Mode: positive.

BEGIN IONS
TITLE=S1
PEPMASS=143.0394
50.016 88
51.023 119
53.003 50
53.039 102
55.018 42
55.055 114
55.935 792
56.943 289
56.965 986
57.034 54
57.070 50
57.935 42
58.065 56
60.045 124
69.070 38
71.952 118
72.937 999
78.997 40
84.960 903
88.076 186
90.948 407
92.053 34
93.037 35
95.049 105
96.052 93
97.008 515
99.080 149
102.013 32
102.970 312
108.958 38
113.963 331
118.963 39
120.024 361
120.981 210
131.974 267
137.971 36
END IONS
By mass alone: 95.049 C6H7O+, 51.023 C4H3+. Retention time: 3.3 min.

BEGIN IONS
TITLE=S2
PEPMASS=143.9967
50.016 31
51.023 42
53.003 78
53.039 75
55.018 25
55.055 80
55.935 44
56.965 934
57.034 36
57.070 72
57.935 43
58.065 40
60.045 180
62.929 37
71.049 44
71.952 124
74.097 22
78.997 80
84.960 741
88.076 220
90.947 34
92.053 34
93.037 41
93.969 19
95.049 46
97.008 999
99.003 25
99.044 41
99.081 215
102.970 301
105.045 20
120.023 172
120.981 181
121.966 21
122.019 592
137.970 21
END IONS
No annotation. Retention time: 3.3 min.

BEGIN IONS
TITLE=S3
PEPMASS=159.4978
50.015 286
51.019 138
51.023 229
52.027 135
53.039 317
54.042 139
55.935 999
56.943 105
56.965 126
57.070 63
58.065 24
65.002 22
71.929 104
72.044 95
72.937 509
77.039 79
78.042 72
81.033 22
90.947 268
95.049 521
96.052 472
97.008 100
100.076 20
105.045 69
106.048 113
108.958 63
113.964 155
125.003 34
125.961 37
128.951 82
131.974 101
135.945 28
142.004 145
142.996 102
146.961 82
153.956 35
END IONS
Not annotated. Retention time: 3.3 min.

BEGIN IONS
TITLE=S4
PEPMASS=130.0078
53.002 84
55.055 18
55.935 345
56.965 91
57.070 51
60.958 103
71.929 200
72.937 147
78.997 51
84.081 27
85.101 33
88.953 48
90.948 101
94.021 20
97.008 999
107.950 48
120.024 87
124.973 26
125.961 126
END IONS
Likely inorganic or metal-containing ion. Retention time: 3.3 min.

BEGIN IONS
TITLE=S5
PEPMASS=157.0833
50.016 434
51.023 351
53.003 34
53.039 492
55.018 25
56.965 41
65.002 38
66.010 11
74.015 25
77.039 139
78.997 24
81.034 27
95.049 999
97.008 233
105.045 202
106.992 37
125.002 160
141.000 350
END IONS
Ion formula probably C6H14NaO3+. This spectrum alone may not be enough to confirm it. Retention time: 3.3 min.

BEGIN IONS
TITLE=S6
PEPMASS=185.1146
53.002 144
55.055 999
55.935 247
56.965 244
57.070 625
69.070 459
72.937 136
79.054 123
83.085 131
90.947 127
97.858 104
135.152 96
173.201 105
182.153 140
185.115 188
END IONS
By mass alone: 57.070 C4H9+. Retention time: 3.3 min.

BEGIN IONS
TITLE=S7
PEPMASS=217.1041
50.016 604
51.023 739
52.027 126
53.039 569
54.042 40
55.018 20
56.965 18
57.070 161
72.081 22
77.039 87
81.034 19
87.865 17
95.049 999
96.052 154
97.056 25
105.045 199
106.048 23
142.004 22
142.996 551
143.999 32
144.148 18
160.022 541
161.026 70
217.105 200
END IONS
Ion formula probably C8H18NaO5+. Another ion of the same compound would help confirm this. Retention time: 3.3 min.
Peaks:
50.016 C4H2+•
51.023 C4H3+
53.039 C4H5+
57.070 C4H9+
77.039 C6H5+
95.049 C6H7O+
217.105 precursor

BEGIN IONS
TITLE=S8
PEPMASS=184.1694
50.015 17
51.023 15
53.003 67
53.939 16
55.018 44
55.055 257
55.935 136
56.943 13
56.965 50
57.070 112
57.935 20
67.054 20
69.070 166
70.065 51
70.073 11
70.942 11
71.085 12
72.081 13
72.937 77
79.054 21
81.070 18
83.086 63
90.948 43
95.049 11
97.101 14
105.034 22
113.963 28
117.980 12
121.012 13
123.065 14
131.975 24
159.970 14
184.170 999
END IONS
C11H22NO+; most likely C11H21NO as [M+H]+. No structure assigned. Retention time: 3.3 min.
Possible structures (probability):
azacyclododecan-2-one, O=C1CCCCCCCCCCN1 as [M+H]+ 12%
11-aminoundecanoicacid, NCCCCCCCCCCC(=O)O as [M+H-H2O]+ 4%
something else 84%
Peaks:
51.023 C4H3+
53.003 C3HO+
55.018 C3H3O+
55.055 C4H7+
57.070 C4H9+
67.054 C5H7+
69.070 C5H9+
70.065 C4H8N+
71.085 C5H11+
72.081 C4H10N+
79.054 C6H7+
81.070 C6H9+
83.086 C6H11+
95.049 C6H7O+ (loss of C5H15N)
97.101 C7H13+ (loss of C4H9NO)
184.170 precursor

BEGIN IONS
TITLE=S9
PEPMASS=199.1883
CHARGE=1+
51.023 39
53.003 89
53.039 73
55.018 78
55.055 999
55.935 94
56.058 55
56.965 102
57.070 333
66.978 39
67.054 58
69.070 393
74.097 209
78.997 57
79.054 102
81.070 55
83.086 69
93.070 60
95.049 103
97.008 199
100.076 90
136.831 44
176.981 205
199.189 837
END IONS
By mass alone: 74.097 C4H12N+. Retention time: 3.3 min.

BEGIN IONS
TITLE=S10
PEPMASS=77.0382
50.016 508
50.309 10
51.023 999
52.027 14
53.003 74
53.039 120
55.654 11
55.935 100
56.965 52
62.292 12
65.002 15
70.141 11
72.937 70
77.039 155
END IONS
Ion formula probably C6H5+. Retention time: 3.3 min.
Peaks:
50.016 C4H2+•
51.023 C4H3+ (loss of C2H2)
77.039 precursor

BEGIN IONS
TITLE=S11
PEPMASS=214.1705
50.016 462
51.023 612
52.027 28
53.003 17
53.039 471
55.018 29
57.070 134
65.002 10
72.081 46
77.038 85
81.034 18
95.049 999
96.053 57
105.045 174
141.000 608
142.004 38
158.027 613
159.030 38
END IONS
No annotation. Retention time: 3.3 min.

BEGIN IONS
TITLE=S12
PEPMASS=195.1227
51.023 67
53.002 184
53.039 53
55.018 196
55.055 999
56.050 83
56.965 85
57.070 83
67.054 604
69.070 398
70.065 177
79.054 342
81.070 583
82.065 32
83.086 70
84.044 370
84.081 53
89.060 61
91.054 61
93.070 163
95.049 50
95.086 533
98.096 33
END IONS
By mass alone: 89.060 C4H9O2+, 84.081 C5H10N+, 84.044 C4H6NO+, 70.065 C4H8N+, 57.070 C4H9+, 56.050 C3H6N+. Often a marker: 84.044 (glutamate or glutamine fragment), 70.065 (proline immonium); isomers are possible. Retention time: 3.3 min.

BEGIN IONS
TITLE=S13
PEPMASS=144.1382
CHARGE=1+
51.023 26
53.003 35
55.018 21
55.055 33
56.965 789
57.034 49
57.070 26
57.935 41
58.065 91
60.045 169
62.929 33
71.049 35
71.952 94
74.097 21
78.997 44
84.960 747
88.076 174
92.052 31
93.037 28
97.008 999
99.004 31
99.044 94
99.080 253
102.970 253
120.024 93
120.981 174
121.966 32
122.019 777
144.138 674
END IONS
Ion formula probably C8H18NO+. This spectrum alone may not be enough to confirm it. Much of the strong signal is not assigned to this ion. Retention time: 3.4 min.

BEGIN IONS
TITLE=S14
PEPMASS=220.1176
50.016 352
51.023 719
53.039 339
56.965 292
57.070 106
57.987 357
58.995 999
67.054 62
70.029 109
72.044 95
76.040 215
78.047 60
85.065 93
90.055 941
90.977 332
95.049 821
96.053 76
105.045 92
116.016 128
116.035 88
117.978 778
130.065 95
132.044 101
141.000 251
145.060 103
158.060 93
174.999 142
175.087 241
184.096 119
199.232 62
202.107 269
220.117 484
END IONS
Composition C9H18NO5+; not identified further. Retention time: 3.4 min.
Peaks:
50.016 C4H2+•
51.023 C4H3+
53.039 C4H5+
57.070 C4H9+
67.054 C5H7+
70.029 C3H4NO+
72.044 C3H6NO+
76.040 C2H6NO2+
85.065 C5H9O+
90.055 C3H8NO2+
95.049 C6H7O+
116.035 C4H6NO3+
130.065 C9H8N+ (loss of H10O5)
132.044 C8H6NO+ (loss of CH12O4)
184.096 C9H14NO3+ (loss of 2 H2O)
202.107 C9H16NO4+ (loss of H2O)
220.117 precursor

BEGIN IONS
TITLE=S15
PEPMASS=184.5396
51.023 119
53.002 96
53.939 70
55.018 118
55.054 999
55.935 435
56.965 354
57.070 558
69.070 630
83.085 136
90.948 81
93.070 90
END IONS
Unassigned. Retention time: 3.4 min.

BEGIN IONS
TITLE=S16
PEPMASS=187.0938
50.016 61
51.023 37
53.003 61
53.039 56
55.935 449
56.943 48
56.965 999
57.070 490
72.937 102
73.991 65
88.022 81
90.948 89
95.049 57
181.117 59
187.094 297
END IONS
By mass alone: 57.070 C4H9+. Retention time: 3.4 min.

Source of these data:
Sample origin: Homo sapiens
Mass spectrometer: Q Exactive
Sample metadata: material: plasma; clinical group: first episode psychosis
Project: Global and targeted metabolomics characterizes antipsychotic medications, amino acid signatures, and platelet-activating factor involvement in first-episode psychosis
